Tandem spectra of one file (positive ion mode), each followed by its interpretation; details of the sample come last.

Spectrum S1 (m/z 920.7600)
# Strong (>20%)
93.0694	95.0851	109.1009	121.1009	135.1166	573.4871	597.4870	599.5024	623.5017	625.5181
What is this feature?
Ion formula probably C59H102NO6+. Observed at 26.3 min.
Peak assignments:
- m/z 93.0694 C7H9+
- m/z 95.0851 C7H11+
- m/z 109.1009 C8H13+
- m/z 121.1009 C9H13+
- m/z 135.1166 C10H15+
- m/z 573.4871 C37H65O4+
- m/z 597.4870 C39H65O4+
- m/z 599.5024 C39H67O4+
- m/z 623.5017 C41H67O4+
- m/z 625.5181 C41H69O4+

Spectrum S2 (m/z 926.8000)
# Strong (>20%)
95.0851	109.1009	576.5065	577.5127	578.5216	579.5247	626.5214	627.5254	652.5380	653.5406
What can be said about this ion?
The ion is C59H106NO6+. The selected precursor is its M+2 isotope peak. Observed at 27.3 min.

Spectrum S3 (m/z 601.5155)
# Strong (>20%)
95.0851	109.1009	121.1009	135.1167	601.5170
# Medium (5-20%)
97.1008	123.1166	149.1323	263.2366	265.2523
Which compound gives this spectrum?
Ion formula probably C39H69O4+. Observed at 27.1 min.
Peak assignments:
- m/z 95.0851 C7H11+
- m/z 97.1008 C7H13+
- m/z 109.1009 C8H13+
- m/z 121.1009 C9H13+
- m/z 123.1166 C9H15+
- m/z 135.1167 C10H15+
- m/z 149.1323 C11H17+
- m/z 263.2366 C18H31O+
- m/z 265.2523 C18H33O+
- m/z 601.5170 C39H69O4+ (precursor)

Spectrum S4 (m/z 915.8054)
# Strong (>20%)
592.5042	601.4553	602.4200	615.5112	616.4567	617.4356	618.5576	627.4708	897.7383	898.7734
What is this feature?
Ion formula probably C57H107N2O6+. Another ion of the same compound would help confirm this. Observed at 27.6 min.

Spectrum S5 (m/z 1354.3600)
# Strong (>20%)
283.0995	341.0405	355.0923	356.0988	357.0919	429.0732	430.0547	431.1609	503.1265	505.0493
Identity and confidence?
Likely siloxane background ion. A better scan would help confirm this. Observed at 26.2 min.

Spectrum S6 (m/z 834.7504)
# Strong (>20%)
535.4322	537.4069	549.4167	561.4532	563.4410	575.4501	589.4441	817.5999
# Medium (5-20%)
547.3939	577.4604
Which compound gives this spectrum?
Ion formula probably C52H100NO6+. Observed at 27.2 min.

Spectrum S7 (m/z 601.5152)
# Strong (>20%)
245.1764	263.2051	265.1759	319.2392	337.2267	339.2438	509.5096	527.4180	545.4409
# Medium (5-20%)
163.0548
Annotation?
Ion formula probably C39H69O4+. A better scan would help confirm this. Much of the strong signal is not assigned to this ion. Observed at 27.5 min.

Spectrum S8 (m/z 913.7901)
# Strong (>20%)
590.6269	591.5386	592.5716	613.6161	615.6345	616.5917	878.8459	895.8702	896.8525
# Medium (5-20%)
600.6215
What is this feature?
Ion formula probably C57H105N2O6+. Another ion of the same compound would help confirm this. Observed at 27.2 min.

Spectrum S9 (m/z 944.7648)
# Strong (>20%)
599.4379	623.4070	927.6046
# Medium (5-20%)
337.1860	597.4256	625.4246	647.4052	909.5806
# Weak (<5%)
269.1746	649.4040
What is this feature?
Ion formula probably C61H102NO6+. A better scan would help confirm this. Much of the strong signal is not assigned to this ion. Observed at 26.3 min.

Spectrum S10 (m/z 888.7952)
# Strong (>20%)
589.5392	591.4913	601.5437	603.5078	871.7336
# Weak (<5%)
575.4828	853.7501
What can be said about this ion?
Ion formula probably C56H106NO6+. Observed at 27.6 min.
Peak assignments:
- m/z 589.5392 C35H73O6+
- m/z 601.5437 C39H71NO3+•

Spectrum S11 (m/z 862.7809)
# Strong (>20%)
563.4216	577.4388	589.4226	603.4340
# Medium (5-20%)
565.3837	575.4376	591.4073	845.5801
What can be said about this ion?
Ion formula probably C54H104NO6+. A better scan would help confirm this. Much of the strong signal is not assigned to this ion. Observed at 27.6 min.

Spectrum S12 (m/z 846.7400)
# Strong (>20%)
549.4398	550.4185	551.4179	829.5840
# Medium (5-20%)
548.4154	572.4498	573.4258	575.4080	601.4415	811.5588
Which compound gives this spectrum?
Ion formula probably C53H98NO6+. The selected precursor is its M+2 isotope peak. Observed at 26.7 min.

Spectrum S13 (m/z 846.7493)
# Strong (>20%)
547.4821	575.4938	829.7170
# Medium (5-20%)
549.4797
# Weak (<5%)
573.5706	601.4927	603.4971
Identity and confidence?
Ion formula probably C53H100NO6+. Observed at 26.9 min.

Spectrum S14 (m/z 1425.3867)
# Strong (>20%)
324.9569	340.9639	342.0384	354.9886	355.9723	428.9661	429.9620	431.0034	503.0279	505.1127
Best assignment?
Likely siloxane background ion. A better scan would help confirm this. Observed at 26.5 min.

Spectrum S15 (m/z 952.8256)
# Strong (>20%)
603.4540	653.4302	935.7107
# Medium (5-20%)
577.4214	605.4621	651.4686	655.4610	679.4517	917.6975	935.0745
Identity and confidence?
The ion is C61H110NO6+. A better scan would help confirm this. Much of the strong signal is not assigned to this ion. Observed at 27.7 min.

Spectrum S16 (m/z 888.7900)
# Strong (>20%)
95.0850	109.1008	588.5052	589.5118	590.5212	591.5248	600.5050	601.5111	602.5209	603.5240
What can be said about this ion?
The ion is C56H104NO6+. The selected precursor is its M+2 isotope peak. Observed at 27.3 min.

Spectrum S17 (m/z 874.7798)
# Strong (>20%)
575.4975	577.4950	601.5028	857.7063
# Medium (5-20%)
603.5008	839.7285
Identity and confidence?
Ion formula probably C55H104NO6+. Much of the strong signal is not assigned to this ion. Observed at 27.5 min.

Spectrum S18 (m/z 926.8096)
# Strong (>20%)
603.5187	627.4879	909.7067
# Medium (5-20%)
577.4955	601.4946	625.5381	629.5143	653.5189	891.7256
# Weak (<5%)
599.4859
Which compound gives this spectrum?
Ion formula probably C59H108NO6+. A better scan would help confirm this. Much of the strong signal is not assigned to this ion. Observed at 27.6 min.

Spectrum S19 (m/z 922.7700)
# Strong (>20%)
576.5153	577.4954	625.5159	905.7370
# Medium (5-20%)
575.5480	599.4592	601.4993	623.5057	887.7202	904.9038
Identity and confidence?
The ion is C59H102NO6+. The selected precursor is its M+2 isotope peak. Observed at 26.7 min.

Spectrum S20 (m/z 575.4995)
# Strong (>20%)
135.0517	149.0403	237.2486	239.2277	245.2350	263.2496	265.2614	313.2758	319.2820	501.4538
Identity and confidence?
The ion is C37H67O4+. A better scan would help confirm this. Much of the strong signal is not assigned to this ion. Observed at 27.0 min.

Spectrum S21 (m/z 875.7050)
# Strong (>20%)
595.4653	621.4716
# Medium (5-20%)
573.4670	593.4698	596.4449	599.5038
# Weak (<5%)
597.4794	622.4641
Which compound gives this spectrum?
Ion formula probably C55H96NaO6+. The call may need more than this one scan. Observed at 26.6 min.

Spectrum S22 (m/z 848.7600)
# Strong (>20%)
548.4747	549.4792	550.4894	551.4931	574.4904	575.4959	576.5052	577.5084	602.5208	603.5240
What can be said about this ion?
Ion formula probably C53H100NO6+. The selected precursor is its M+2 isotope peak. Observed at 26.9 min.

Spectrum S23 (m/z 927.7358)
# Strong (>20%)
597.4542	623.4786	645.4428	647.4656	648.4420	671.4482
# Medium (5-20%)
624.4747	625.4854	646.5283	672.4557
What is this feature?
Likely formula C59H100O6 ([M+Na]+, ion C59H100NaO6+). Likely class: Glycerolipids. A better scan would help confirm this. Observed at 27.0 min.
Peak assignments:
- m/z 623.4786 C42H64NaO2+
- m/z 624.4747 C40H64O5+•

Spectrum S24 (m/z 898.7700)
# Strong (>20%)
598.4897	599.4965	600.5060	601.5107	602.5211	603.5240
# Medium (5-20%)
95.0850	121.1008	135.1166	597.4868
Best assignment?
The ion is C57H102NO6+. The selected precursor is its M+2 isotope peak. Observed at 26.8 min.

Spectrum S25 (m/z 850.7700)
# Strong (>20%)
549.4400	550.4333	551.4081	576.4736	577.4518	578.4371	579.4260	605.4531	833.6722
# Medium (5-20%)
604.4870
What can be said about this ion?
Ion formula probably C53H102NO6+. The selected precursor is its M+2 isotope peak. Observed at 27.4 min.

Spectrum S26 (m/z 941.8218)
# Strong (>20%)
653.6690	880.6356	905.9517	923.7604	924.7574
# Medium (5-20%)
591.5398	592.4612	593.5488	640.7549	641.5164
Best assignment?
Ion formula probably C59H109N2O6+. Another ion of the same compound would help confirm this. Observed at 27.5 min.

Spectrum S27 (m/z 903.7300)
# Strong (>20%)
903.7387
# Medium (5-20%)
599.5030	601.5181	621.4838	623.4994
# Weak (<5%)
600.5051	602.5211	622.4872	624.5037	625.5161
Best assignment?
Ion formula probably C57H98NaO6+. Observed at 27.1 min.

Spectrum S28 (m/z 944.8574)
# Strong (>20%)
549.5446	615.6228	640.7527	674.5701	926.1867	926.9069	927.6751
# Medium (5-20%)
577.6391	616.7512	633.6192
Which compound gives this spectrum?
Ion formula probably C60H114NO6+. Observed at 27.5 min.

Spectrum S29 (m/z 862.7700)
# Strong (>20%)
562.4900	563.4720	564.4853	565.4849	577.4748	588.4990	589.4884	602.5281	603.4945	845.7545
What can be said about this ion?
Ion formula probably C54H102NO6+. The selected precursor is its M+2 isotope peak. Observed at 27.3 min.

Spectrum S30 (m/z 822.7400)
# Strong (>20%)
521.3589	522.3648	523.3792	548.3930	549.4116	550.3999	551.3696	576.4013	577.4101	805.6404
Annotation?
Ion formula probably C51H98NO6+. The selected precursor is its M+2 isotope peak. Observed at 26.9 min.

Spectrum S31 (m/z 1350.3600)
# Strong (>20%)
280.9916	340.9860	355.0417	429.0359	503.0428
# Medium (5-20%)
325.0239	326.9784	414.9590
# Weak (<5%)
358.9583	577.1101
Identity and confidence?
Likely siloxane background ion. A better scan would help confirm this. Observed at 26.2 min.

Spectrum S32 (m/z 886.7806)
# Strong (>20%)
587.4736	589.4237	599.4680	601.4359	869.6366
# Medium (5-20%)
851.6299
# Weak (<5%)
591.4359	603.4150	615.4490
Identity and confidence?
Ion formula probably C56H104NO6+. Much of the strong signal is not assigned to this ion. Observed at 27.2 min.

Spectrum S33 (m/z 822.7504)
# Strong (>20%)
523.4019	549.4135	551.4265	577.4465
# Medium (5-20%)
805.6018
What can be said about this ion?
Ion formula probably C51H100NO6+. A better scan would help confirm this. Much of the strong signal is not assigned to this ion. Observed at 27.4 min.

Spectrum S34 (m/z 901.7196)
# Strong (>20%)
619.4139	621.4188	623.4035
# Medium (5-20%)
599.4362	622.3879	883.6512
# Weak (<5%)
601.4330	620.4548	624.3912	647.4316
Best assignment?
The ion is C57H98NaO6+. A better scan would help confirm this. Observed at 26.7 min.

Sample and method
Species: Homo sapiens
Instrument: LTQ Velos ETD
Study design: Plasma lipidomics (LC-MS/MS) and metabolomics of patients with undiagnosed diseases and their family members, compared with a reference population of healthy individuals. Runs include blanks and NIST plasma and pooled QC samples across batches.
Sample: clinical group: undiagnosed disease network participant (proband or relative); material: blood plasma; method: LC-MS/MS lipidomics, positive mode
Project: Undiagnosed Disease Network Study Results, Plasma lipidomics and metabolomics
